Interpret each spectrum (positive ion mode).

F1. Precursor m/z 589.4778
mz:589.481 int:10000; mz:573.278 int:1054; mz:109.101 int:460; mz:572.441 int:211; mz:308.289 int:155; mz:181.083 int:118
Ion formula C35H66NaO5+; adduct and structure open. Another ion of the same compound would help confirm this. Elutes at 689 s.

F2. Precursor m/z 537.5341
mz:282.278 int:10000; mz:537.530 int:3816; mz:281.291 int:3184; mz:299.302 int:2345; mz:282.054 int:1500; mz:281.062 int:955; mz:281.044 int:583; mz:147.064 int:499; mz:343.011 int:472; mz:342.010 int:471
Tentatively N-[2-(hexadecanoylamino)ethyl]hexadecanamide, CCCCCCCCCCCCCCCC(=O)NCCNC(=O)CCCCCCCCCCCCCCC or a related isomer (C34H68N2O2, [M+H]+). This scan alone may not settle the call. Estimated probability 0.65. Elutes at 690 s.
Annotated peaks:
  537.530 C34H69N2O2+ precursor
  282.278 C18H36NO+
Ranked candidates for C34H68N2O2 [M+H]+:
  N-[2-(hexadecanoylamino)ethyl]hexadecanamide, CCCCCCCCCCCCCCCC(=O)NCCNC(=O)CCCCCCCCCCCCCCC 65%
  something else 35%

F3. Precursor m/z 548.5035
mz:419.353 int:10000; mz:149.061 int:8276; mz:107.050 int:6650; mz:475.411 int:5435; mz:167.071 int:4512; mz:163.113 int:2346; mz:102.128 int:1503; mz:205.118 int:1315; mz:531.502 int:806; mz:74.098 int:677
Likely Irganox 1076, CCCCCCCCCCCCCCCCCCOC(=O)CCc1cc(C(C)(C)C)c(O)c(C(C)(C)C)c1 or a close isomer (C35H62O3, [M+NH4]+). Likely class: Fatty Acyls. Estimated probability 0.72. Elutes at 693 s.
Annotated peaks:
  475.411 C31H55O3+ (C4H11N lost)
  419.353 C27H47O3+ (C8H19N lost)
  167.071 C9H11O3+
  163.113 C11H15O+
  149.061 C9H9O2+
  107.050 C7H7O+
Ranked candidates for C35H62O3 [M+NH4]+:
  Irganox 1076, CCCCCCCCCCCCCCCCCCOC(=O)CCc1cc(C(C)(C)C)c(O)c(C(C)(C)C)c1 72%
  octadecyl 3-(2,3-ditert-butyl-4-hydroxyphenyl)propanoate, CCCCCCCCCCCCCCCCCCOC(=O)CCc1ccc(O)c(C(C)(C)C)c1C(C)(C)C 5%
  something else 23%

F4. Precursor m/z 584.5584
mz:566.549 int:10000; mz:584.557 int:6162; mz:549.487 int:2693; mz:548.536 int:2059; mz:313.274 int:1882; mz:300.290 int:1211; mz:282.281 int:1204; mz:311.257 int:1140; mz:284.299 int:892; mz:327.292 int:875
Likely formula C36H73NO4 ([M+H]+, ion C36H74NO4+). Likely class: Sphingolipids. Estimated probability 0.97. Elutes at 693 s.
Annotated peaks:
  584.557 C36H74NO4+ precursor
  566.549 C36H72NO3+ (H2O lost)
  548.536 C36H70NO2+ (2 H2O lost)
  327.292 C20H39O3+
  313.274 C19H37O3+
  311.257 C19H35O3+
  300.290 C18H38NO2+
  282.281 C18H36NO+

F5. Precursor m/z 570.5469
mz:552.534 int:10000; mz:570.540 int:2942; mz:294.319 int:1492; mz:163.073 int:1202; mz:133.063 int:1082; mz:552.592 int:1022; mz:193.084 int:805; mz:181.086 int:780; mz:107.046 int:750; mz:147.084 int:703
Best ion formula, uncertain: C35H72NO4+. This scan alone may not settle the call. Estimated probability 0.70. Elutes at 695 s.
Annotated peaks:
  570.540 C35H72NO4+ precursor
  552.534 C35H70NO3+ (H2O lost)

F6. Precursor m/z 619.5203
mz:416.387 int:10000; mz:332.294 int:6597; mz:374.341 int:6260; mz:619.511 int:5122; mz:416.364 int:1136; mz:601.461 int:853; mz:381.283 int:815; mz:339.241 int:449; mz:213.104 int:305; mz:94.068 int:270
Formula candidates: C41H67N2O2+ (81% of fragment height). Elutes at 695 s.

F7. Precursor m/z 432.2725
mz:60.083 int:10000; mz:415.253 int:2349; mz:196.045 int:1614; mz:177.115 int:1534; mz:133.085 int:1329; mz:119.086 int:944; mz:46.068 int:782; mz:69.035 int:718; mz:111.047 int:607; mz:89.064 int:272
Small ions: 119.086 C9H11+, 69.035 C4H5O+. Elutes at 697 s.

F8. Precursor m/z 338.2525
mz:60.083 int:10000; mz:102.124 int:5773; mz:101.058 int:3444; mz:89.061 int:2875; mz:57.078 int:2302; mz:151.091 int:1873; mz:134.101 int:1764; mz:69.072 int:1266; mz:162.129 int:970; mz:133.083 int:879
Small ions: 162.129 C11H16N+, 89.061 C4H9O2+. Commonly read as 89.061 (polyethylene glycol unit), though other structures fit. Elutes at 698 s.

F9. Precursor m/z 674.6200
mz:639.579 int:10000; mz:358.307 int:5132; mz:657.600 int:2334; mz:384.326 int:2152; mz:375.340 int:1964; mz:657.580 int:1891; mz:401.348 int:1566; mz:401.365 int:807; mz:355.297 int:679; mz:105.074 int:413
Formula candidates: C42H80N3O3+ (81% of fragment height). Elutes at 698 s.

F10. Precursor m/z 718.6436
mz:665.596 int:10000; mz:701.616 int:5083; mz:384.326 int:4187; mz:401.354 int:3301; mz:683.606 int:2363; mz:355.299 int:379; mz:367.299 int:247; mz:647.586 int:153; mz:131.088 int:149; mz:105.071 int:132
Likely formula C44H80N2O4 ([M+NH4]+, ion C44H84N3O4+). Estimated probability 0.72. Elutes at 698 s.
Annotated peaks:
  701.616 C44H81N2O4+ (NH3 lost)
  683.606 C44H79N2O3+ (H2O + NH3 lost)
  665.596 C44H77N2O2+ (2 H2O + NH3 lost)
  401.354 C26H45N2O+
Ranked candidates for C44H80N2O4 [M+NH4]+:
  CCCCCCC(O)CCCCCCCCCCC(=O)NCc1cccc(CNC(=O)CCCCCCCCCCC(O)CCCCCC)c1 30%
  CCCCCCC(O)CCCCCCCCCCC(=O)NCc1ccc(CNC(=O)CCCCCCCCCCC(O)CCCCCC)cc1 8%
  something else 62%

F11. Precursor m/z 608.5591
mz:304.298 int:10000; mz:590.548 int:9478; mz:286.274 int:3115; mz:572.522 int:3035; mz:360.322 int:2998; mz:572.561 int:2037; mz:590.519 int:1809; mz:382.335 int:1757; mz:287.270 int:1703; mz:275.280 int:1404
Likely the lipid Cer 38:2;O3 (C38H73NO4, [M+H]+). Estimated probability 0.81. Elutes at 698 s.
Annotated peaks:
  590.548 C38H72NO3+ (H2O lost)
  382.335 C23H44NO3+
  304.298 C21H38N+
  286.274 C17H36NO2+

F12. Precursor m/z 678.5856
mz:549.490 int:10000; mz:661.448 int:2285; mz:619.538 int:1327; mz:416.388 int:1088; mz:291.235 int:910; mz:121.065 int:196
Formula candidates: C38H80NO8+ (82% of fragment height). Elutes at 701 s.

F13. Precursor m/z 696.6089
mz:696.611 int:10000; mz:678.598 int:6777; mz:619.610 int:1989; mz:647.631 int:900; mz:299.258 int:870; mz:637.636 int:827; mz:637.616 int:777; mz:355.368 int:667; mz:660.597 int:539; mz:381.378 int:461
Best ion formula, uncertain: C42H82NO6+. This scan alone may not settle the call. Estimated probability 0.79. Elutes at 702 s.
Annotated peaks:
  696.611 C42H82NO6+ precursor
  678.598 C42H80NO5+ (H2O lost)
  660.597 C42H78NO4+ (2 H2O lost)
  637.616 C41H81O4+ (CHNO2 lost)
  299.258 C18H35O3+

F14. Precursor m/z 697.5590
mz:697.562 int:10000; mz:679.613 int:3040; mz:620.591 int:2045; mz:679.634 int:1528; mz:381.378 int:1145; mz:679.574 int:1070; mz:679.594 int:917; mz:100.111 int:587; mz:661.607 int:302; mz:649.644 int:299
Reads as inorganic or metal-containing ion. This scan alone may not settle the call. Estimated probability 0.76. Elutes at 703 s.

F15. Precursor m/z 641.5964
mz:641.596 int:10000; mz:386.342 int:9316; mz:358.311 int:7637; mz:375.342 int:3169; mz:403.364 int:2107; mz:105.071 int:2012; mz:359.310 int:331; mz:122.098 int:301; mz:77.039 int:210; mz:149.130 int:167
Likely formula C42H76N2O2 ([M+H]+, ion C42H77N2O2+). Estimated probability 0.88. Elutes at 707 s.
Annotated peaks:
  641.596 C42H77N2O2+ precursor
  386.342 C26H44NO+
  358.311 C24H40NO+
  105.071 C8H9+
Ranked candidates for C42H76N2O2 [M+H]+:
  CCCCCCCCCCCCCCCCCC(=O)NCc1cccc(CNC(=O)CCCCCCCCCCCCCCC)c1 (in silico) 21%
  something else 79%

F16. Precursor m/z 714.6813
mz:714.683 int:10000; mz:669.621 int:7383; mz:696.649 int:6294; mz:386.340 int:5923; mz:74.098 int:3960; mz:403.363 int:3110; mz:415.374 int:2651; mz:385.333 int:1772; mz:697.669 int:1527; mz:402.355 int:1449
Losses from the precursor: C2H7N to 669.621. Elutes at 707 s.

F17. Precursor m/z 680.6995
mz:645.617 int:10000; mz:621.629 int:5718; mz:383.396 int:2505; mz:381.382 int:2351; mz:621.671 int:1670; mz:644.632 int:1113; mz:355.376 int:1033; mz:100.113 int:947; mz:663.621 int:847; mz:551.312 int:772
Losses from the precursor: C3H9N to 621.629. Small ions: 100.113 C6H14N+. Elutes at 708 s.

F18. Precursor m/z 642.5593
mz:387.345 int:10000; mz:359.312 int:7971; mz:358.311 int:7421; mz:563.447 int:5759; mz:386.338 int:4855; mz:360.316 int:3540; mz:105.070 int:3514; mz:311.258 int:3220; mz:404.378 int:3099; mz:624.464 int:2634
Ion formula C40H77KNO2+; adduct and structure open. Another ion of the same compound would help confirm this. Elutes at 710 s.

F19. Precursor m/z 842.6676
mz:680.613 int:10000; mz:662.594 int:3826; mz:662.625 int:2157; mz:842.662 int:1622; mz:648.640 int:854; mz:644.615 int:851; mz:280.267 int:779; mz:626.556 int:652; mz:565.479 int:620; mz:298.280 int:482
Likely formula C48H91NO10 ([M+H]+, ion C48H92NO10+). This scan alone may not settle the call. Estimated probability 0.78. Elutes at 710 s.
Annotated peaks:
  662.625 C46H80NO+ (C2H12O9 lost)
  648.640 C46H82N+ (C2H10O10 lost)
  565.479 C35H65O5+

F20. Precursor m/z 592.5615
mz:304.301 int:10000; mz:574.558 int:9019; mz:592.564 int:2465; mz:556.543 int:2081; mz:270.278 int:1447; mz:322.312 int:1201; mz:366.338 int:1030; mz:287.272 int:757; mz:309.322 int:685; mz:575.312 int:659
Likely the lipid Cer 38:2;O2 (C38H73NO3, [M+H]+). Estimated probability 0.76. Elutes at 712 s.
Annotated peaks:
  592.564 C38H74NO3+ precursor
  574.558 C38H72NO2+ (H2O lost)
  556.543 C38H70NO+ (2 H2O lost)
  366.338 C23H44NO2+
  322.312 C21H40NO+
  304.301 C21H38N+
  287.272 C21H35+
  270.278 C17H36NO+

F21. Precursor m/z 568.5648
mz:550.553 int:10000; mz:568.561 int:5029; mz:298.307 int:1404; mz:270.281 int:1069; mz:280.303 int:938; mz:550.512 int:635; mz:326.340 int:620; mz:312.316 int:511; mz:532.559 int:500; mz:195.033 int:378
A weak lead: Cer 36:0;O2, C36H73NO3, [M+H]+. Estimated probability 0.58. Elutes at 714 s.
Annotated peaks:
  568.561 C36H74NO3+ precursor
  550.553 C36H72NO2+ (H2O lost)
  326.340 C21H44NO+
  270.281 C17H36NO+

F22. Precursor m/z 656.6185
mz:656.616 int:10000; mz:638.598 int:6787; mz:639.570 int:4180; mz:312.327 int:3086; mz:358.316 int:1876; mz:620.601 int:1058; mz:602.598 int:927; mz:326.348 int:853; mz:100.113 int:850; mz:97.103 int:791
Best ion formula, uncertain: C40H82NO5+. This scan alone may not settle the call. Elutes at 715 s.

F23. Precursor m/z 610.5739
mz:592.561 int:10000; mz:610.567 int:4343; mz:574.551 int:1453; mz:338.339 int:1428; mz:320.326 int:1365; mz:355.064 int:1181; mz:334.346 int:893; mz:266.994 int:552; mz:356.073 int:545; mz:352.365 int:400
Ion formula C38H76NO4+; adduct and structure open. This scan alone may not settle the call. Elutes at 715 s.

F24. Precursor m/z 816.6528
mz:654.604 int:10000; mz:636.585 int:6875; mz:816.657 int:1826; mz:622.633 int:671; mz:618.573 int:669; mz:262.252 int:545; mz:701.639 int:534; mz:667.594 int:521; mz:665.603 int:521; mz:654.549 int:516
A weak lead: HexCer 40:1;O4, C46H89NO10, [M+H]+. Estimated probability 0.62. Elutes at 715 s.
Annotated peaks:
  816.657 C46H90NO10+ precursor
  667.594 C41H79O6+ (C5H11NO4 lost)
  665.603 C42H81O5+ (C4H9NO5 lost)
  654.604 C40H80NO5+ (C6H10O5 lost)
  622.633 C44H80N+ (C2H10O10 lost)
  618.573 C36H76NO6+ (C10H14O4 lost)
  262.252 C18H32N+

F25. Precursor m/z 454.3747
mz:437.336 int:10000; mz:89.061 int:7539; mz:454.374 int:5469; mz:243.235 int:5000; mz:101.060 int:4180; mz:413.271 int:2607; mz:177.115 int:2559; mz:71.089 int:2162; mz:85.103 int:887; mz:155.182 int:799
Best ion formula, uncertain: C23H52NO7+. This scan alone may not settle the call. Elutes at 718 s.

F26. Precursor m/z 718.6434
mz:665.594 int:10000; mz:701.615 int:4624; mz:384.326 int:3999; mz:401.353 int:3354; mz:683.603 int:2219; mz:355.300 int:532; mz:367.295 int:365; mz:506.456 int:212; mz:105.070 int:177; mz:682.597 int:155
Likely formula C44H80N2O4 ([M+NH4]+, ion C44H84N3O4+). Estimated probability 0.72. Elutes at 718 s.
Annotated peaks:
  701.615 C44H81N2O4+ (NH3 lost)
  665.594 C44H77N2O2+ (2 H2O + NH3 lost)
  401.353 C26H45N2O+
  355.300 C25H39O+
Ranked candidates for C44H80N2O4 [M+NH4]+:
  CCCCCCC(O)CCCCCCCCCCC(=O)NCc1cccc(CNC(=O)CCCCCCCCCCC(O)CCCCCC)c1 30%
  CCCCCCC(O)CCCCCCCCCCC(=O)NCc1ccc(CNC(=O)CCCCCCCCCCC(O)CCCCCC)cc1 8%
  something else 62%

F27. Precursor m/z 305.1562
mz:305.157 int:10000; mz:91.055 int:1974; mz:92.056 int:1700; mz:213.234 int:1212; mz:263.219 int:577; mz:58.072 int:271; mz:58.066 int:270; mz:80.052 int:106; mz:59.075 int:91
Small ions: 91.055 C7H7+, 58.066 C3H8N+. Commonly read as 91.055 (benzyl or tropylium), though other structures fit. Elutes at 719 s.

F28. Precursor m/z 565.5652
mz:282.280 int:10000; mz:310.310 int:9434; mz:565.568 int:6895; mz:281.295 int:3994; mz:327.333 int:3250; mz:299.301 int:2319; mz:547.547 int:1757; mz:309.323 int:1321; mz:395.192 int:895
Likely N-[2-(hexadecanoylamino)ethyl]octadecanamide, CCCCCCCCCCCCCCCCCC(=O)NCCNC(=O)CCCCCCCCCCCCCCC or a close isomer (C36H72N2O2, [M+H]+). Likely class: Fatty Acyls. Estimated probability 0.73. Elutes at 725 s.
Annotated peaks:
  565.568 C36H73N2O2+ precursor
  310.310 C20H40NO+
  282.280 C18H36NO+
  281.295 C18H37N2+
Ranked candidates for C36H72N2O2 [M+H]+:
  N-[2-(hexadecanoylamino)ethyl]octadecanamide, CCCCCCCCCCCCCCCCCC(=O)NCCNC(=O)CCCCCCCCCCCCCCC 73%
  something else 27%

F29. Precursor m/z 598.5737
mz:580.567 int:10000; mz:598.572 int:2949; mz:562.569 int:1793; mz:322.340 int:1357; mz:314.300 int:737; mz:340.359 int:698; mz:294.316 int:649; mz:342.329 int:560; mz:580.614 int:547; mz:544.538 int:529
Best ion formula, uncertain: C37H76NO4+. Estimated probability 0.63. Elutes at 728 s.
Annotated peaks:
  598.572 C37H76NO4+ precursor
  580.567 C37H74NO3+ (H2O lost)
  340.359 C22H46NO+
  294.316 C20H40N+

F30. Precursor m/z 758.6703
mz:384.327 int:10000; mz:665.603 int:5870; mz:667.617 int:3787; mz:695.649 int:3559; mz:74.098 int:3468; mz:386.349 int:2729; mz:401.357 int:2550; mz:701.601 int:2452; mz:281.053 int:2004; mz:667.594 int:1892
Small ions: 74.098 C4H12N+. Elutes at 731 s.

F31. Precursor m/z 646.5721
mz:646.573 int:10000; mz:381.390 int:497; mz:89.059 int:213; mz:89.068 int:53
Ion formula C39H77NNaO4+; adduct and structure open. Another ion of the same compound would help confirm this. Elutes at 732 s.

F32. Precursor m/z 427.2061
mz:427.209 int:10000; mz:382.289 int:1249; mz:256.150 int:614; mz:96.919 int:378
Ion formula C23H32NaO6+; adduct and structure open. Another ion of the same compound would help confirm this. Elutes at 733 s.

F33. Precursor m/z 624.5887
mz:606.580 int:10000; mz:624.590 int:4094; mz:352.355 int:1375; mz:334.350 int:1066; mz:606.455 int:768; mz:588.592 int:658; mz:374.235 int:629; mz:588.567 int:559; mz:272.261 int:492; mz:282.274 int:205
A weak lead: Cer 39:1;O3, C39H77NO4, [M+H]+. Estimated probability 0.53. Elutes at 737 s.
Annotated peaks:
  624.590 C39H78NO4+ precursor
  606.580 C39H76NO3+ (H2O lost)
  588.567 C39H74NO2+ (2 H2O lost)
  352.355 C23H46NO+
  334.350 C23H44N+
  272.261 C16H34NO2+

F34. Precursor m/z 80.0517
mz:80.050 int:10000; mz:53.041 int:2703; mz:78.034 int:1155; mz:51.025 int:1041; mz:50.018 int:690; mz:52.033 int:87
Ion formula C5H6N+; adduct and structure open. Elutes at 739 s.

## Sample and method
Source given for the study: unidentified soil organisms
Mass spectrometer: TripleTOF 5600
Sample: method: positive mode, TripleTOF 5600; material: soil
Data set: Nitrogen deposition soil samples
Accession: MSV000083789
